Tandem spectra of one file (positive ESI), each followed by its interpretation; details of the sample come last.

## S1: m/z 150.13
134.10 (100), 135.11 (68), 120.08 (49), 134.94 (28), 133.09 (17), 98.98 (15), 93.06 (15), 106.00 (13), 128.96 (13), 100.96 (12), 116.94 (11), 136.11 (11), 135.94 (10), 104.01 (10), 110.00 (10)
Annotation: Tentative composition C10H16N+. Retention 2.0 min.

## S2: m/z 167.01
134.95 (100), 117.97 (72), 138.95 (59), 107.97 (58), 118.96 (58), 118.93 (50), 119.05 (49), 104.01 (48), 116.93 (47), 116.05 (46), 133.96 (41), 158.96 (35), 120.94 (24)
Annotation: Likely inorganic or metal-containing ion. Confidence 0.65. Retention 1.5 min.

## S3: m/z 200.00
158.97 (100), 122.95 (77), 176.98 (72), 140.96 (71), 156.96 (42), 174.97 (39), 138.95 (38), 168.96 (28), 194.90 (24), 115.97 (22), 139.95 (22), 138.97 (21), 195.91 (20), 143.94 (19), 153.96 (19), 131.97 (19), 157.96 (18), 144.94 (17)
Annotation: Likely inorganic or metal-containing ion. Confidence 0.80. Retention 1.1 min.

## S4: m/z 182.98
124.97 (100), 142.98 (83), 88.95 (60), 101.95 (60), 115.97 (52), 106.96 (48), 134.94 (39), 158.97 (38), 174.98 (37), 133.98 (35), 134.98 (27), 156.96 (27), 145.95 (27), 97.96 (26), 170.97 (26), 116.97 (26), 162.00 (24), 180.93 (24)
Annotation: Likely inorganic or metal-containing ion. Confidence 0.65. Retention 2.4 min.

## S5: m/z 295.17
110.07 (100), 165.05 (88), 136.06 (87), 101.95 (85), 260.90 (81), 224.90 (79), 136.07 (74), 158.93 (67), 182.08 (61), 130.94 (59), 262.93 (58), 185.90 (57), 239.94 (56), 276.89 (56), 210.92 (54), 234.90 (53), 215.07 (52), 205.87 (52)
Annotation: Tentative composition C13H24N2NaO4+. This spectrum alone may not be enough to confirm it. Retention 2.4 min.

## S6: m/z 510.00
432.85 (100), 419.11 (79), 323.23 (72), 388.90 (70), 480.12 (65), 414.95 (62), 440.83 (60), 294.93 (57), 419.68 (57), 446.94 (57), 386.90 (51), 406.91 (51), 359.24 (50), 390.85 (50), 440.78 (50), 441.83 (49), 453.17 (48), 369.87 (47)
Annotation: Likely inorganic or metal-containing ion. Confidence 0.65. Retention 1.7 min.

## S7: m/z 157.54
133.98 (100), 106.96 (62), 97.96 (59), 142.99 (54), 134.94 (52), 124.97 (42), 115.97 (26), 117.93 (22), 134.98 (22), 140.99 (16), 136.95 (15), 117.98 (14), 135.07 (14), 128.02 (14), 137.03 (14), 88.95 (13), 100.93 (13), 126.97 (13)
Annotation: Likely inorganic or metal-containing ion. Confidence 0.65. Retention 1.3 min.

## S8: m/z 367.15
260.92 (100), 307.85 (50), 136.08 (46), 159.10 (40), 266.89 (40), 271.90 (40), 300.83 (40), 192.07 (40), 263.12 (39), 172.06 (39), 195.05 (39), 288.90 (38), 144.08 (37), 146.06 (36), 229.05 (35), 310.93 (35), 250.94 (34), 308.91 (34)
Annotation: Tentative composition C17H23N2O7+. This spectrum alone may not be enough to confirm it. Retention 1.6 min.

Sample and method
Sample origin: Homo sapiens
Mass spectrometer: maXis
This injection: clinical group: cystic fibrosis; method: maXis qTOF, positive mode; material: sputum; extract: ethyl acetate then methanol
Title: 4y longitudinal
Repository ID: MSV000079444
